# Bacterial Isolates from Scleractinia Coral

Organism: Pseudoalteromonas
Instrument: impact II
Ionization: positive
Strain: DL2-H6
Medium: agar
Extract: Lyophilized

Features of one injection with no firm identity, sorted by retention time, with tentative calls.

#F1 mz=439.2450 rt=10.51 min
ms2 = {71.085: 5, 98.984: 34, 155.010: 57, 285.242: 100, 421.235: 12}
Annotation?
Best ion formula, uncertain: C20H40O8P+. Class: Glycerophospholipids. Confidence 0.85.
Fragment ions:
71.085 C5H11+
98.984 H4O4P+
155.010 C3H8O5P+
285.242 C17H33O3+ (loss of C3H7O5P)
421.235 C20H38O7P+ (loss of H2O)

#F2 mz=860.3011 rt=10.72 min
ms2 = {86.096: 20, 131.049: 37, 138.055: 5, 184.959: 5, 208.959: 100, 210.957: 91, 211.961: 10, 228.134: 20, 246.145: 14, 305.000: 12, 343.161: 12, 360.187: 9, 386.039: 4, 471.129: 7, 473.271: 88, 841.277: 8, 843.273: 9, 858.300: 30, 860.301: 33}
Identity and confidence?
Best ion formula, uncertain: C39H53BrN7O10+. The selected precursor is its M+2 isotope peak. Confidence 0.59.

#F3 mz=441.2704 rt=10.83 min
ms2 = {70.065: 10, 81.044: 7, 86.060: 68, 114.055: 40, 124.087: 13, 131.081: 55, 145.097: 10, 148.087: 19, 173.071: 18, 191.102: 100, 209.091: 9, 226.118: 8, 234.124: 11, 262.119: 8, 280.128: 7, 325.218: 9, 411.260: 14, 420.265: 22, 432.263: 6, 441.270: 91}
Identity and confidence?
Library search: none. Tentative formulas, best first: C21H37N4O6+ (score 0.12, explains 88%). Precursor loses CH2O to 411.260. Small ions: 145.097 C6H13N2O2+, 131.081 C5H11N2O2+, 114.055 C5H8NO2+, 86.060 C4H8NO+, 81.044 C4H5N2+, 70.065 C4H8N+.

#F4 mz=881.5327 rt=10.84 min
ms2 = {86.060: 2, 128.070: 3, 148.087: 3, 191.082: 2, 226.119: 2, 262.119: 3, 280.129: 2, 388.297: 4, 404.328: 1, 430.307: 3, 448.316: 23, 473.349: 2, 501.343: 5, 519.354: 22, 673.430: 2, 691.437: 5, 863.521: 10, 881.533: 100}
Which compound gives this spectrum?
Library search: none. No confident formula. Precursor loses H2O to 863.521. Small ions: 86.060 C4H8NO+.

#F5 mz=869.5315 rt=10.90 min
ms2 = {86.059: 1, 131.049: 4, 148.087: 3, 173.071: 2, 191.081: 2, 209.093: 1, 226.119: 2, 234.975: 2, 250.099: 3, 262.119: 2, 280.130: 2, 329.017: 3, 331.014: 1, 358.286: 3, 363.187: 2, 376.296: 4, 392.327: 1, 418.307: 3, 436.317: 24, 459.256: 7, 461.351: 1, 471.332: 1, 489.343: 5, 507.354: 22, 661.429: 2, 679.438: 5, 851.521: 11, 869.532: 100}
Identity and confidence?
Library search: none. No confident formula. Precursor loses H2O to 851.521. Small ions: 86.059 C4H8NO+.

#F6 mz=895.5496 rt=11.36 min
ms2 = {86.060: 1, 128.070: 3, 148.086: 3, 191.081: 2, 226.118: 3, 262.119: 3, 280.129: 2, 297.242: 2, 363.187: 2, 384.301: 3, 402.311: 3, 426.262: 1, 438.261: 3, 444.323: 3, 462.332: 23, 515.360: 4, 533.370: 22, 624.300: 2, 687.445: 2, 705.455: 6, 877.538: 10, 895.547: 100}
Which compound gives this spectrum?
Tentatively Pseudoalteropeptide A, CCCCCCC=CCCCCCCCC(=O)NC(Cc1cnc[nH]1)C(O)CC(O)CC(=O)NC(C)C(=O)NC(CCCN(O)C(C)=O)C(=O)NC(CCCN(O)C(C)=O)C(=O)O or a related isomer (C43H74N8O12, [M+H]+). Confidence 0.63.
Fragment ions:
86.060 C4H8NO+
128.070 C6H10NO2+
148.086 C8H10N3+
191.081 C10H11N2O2+
226.118 C10H16N3O3+
262.119 C13H16N3O3+
297.242 C18H33O3+
384.301 C24H38N3O+
402.311 C24H40N3O2+
877.538 C43H73N8O11+ (loss of H2O)
895.547 C43H75N8O12+ precursor
Structure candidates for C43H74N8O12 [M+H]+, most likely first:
Pseudoalteropeptide A, CCCCCCC=CCCCCCCCC(=O)NC(Cc1cnc[nH]1)C(O)CC(O)CC(=O)NC(C)C(=O)NC(CCCN(O)C(C)=O)C(=O)NC(CCCN(O)C(C)=O)C(=O)O, p=0.63
none of these, p=0.37

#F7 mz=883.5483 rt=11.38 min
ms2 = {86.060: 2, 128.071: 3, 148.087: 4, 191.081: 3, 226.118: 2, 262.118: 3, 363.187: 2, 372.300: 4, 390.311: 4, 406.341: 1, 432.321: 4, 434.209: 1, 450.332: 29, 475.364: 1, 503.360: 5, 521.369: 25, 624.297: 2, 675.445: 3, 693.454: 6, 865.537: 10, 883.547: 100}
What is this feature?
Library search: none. No confident formula. Precursor loses H2O to 865.537. Small ions: 128.071 C6H10NO2+, 86.060 C4H8NO+.

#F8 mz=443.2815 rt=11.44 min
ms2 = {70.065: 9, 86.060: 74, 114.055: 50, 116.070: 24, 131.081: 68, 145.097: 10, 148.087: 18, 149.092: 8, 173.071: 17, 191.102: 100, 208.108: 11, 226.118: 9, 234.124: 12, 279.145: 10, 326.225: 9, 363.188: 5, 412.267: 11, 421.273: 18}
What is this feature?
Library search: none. No confident formula. Small ions: 131.081 C5H11N2O2+, 116.070 C5H10NO2+, 114.055 C5H8NO2+, 86.060 C4H8NO+, 70.065 C4H8N+.

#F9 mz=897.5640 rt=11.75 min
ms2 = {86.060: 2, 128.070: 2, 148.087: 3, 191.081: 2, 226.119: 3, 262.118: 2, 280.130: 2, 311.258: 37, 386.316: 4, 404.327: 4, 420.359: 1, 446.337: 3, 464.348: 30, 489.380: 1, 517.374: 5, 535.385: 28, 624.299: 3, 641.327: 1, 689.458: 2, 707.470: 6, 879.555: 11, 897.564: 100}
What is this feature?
Best ion formula, uncertain: C43H77N8O12+. Confidence 0.53.
Fragment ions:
86.060 C4H8NO+
128.070 C6H10NO2+
148.087 C8H10N3+
191.081 C10H11N2O2+
226.119 C10H16N3O3+
262.118 C13H16N3O3+
311.258 C19H35O3+
386.316 C24H40N3O+
404.327 C24H42N3O2+
446.337 C26H44N3O3+
879.555 C43H75N8O11+ (loss of H2O)
897.564 C43H77N8O12+ precursor

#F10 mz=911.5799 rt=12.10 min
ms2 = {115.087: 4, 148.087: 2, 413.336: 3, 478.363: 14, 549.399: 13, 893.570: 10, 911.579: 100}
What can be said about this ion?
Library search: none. No confident formula. Precursor loses H2O to 893.570. Small ions: 115.087 C5H11N2O+.

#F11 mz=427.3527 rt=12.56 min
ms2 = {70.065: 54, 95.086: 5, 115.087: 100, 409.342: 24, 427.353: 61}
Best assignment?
C24H47N2O4+; most likely C24H46N2O4 as [M+H]+. No structure assigned. Confidence 0.89.
Fragment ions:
70.065 C4H8N+
95.086 C7H11+
115.087 C5H11N2O+
409.342 C24H45N2O3+ (loss of H2O)
427.353 C24H47N2O4+ precursor
Structure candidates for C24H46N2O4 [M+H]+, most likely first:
CCCCCCCCCC(=O)CCCCCCCCC(=O)NC(CCCN)C(=O)O (in silico), p=0.20
none of these, p=0.80

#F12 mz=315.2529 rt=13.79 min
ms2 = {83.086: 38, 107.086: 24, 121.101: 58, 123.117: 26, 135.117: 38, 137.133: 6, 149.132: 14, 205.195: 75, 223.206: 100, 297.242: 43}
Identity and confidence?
Tentatively the lipid MG 15:1 (C18H34O4, [M+H]+). Confidence 0.56.
Fragment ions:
83.086 C6H11+
107.086 C8H11+
121.101 C9H13+ (loss of C9H22O4)
123.117 C9H15+ (loss of C9H20O4)
135.117 C10H15+ (loss of C8H20O4)
137.133 C10H17+ (loss of C8H18O4)
149.132 C11H17+ (loss of C7H18O4)
205.195 C15H25+ (loss of C3H10O4)
223.206 C15H27O+ (loss of C3H8O3)
297.242 C18H33O3+ (loss of H2O)

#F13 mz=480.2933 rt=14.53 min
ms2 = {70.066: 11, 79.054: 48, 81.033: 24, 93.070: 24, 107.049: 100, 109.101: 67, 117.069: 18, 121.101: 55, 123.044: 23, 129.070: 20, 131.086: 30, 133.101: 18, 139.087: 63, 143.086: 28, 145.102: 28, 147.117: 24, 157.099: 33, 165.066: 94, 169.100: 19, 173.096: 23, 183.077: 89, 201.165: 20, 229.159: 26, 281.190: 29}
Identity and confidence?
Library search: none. No confident formula. Small ions: 147.117 C11H15+, 145.102 C11H13+, 143.086 C11H11+, 139.087 C7H11N2O+, 133.101 C10H13+, 131.086 C10H11+, 129.070 C10H9+, 121.101 C9H13+, 117.069 C9H9+, 109.101 C8H13+, 93.070 C7H9+, 79.054 C6H7+.

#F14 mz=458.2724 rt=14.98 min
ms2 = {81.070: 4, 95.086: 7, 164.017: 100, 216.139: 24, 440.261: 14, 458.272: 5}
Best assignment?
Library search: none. Tentative formulas, best first: C27H40NO3S+ (score 0.50, explains 100%); C21H41NNaO8+ (score 0.49, explains 100%). Precursor loses H2O to 440.261. Small ions: 95.086 C7H11+.

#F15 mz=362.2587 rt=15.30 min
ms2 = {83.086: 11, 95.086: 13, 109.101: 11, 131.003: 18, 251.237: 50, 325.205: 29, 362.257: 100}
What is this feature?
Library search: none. No confident formula. Small ions: 109.101 C8H13+, 95.086 C7H11+, 83.086 C6H11+.

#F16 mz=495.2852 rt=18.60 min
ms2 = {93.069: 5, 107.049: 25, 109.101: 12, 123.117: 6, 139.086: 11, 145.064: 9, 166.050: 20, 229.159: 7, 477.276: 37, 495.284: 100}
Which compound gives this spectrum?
C29H39N2O5+; most likely C29H38N2O5 as [M+H]+. No structure assigned. Confidence 0.86.
Fragment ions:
93.069 C7H9+
107.049 C7H7O+
109.101 C8H13+
123.117 C9H15+
139.086 C7H11N2O+
145.064 C10H9O+
166.050 C8H8NO3+
229.159 C16H21O+
477.276 C29H37N2O4+ (loss of H2O)
495.284 C29H39N2O5+ precursor
